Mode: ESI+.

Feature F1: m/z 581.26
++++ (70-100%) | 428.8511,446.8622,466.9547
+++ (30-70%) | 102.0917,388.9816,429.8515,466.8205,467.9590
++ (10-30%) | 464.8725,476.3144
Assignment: By mass alone: 102.0917 C5H12NO+. It comes off at 8.7 min.

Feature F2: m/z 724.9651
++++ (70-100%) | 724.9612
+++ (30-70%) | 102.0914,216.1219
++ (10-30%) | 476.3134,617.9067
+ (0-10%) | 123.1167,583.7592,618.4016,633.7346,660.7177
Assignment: By mass alone: 123.1167 C9H15+, 102.0914 C5H12NO+. It comes off at 8.8 min.

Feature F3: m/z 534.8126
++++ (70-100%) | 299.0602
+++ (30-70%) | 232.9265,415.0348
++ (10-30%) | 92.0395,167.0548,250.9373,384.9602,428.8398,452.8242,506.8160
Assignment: Reads as inorganic or metal-containing ion. (p = 0.80). It comes off at 8.8 min.

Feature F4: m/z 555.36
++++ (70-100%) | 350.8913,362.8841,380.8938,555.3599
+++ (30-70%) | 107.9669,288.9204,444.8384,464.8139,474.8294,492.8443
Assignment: Not annotated. It comes off at 8.9 min.

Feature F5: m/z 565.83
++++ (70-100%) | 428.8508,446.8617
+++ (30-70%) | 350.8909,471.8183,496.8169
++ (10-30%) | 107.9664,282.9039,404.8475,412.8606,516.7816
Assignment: Reads as inorganic or metal-containing ion. (p = 0.65). It comes off at 8.9 min.

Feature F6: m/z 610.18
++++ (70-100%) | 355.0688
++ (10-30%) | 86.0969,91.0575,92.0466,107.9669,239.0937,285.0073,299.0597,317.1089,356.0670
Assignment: Reads as siloxane background ion. (p = 0.95). It comes off at 9.0 min.

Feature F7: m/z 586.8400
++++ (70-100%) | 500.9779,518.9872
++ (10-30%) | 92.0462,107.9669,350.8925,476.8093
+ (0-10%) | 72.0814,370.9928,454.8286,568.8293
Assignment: Reads as inorganic or metal-containing ion. (p = 0.65). It comes off at 9.0 min.

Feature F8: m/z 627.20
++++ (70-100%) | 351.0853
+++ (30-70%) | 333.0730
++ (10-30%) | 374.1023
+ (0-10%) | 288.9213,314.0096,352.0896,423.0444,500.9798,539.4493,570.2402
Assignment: No confident match or formula. It comes off at 9.0 min.

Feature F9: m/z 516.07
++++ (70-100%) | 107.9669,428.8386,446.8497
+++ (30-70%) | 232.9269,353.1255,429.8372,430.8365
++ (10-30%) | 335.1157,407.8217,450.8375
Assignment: Reads as inorganic or metal-containing ion. (p = 0.65). It comes off at 9.1 min.

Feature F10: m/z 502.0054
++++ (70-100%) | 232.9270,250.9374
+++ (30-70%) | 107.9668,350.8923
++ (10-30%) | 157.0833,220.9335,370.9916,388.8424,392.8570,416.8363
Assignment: Reads as inorganic or metal-containing ion. (p = 0.65). It comes off at 9.1 min.

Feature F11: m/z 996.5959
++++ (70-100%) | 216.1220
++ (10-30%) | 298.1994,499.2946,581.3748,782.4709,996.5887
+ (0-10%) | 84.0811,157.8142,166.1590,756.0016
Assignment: By mass alone: 166.1590 C11H20N+, 84.0811 C5H10N+. It comes off at 9.2 min.

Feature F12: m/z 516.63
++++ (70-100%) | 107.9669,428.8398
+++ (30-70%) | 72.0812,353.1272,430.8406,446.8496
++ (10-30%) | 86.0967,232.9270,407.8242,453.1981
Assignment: Reads as inorganic or metal-containing ion. (p = 0.65). It comes off at 9.3 min.

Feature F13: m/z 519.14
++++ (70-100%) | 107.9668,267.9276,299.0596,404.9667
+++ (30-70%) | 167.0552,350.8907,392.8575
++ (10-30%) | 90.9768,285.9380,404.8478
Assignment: Unknown. It comes off at 9.3 min.

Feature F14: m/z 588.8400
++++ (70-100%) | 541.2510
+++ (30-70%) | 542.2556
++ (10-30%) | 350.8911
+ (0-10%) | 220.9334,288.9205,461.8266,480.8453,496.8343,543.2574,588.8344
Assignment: Reads as inorganic or metal-containing ion. (p = 0.65). It comes off at 9.5 min.

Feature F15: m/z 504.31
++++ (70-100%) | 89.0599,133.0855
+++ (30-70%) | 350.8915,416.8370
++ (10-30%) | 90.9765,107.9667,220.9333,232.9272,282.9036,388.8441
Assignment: By mass alone: 89.0599 C4H9O2+. Commonly read as 89.0599 (polyethylene glycol unit), though other structures fit. It comes off at 9.6 min.

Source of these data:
Sample origin: Nostoc punctiforme
Acquired on: Q Exactive
Study design: Nostoc punctiforme wild type and a pks2 knockout mutant were grown on nitrogen-replete (BG11) and nitrogen-free (BG110) agar. Colonies and surrounding agar were extracted to compare metabolite profiles between mutant and wild type.
Preparation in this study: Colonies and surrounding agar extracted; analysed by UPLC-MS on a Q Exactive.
Extract: colony and surrounding agar
Genotype: wild type
Strain: ATCC 29133 (PCC 73102)
Project: Nostoc punctiforme ATCC 29133
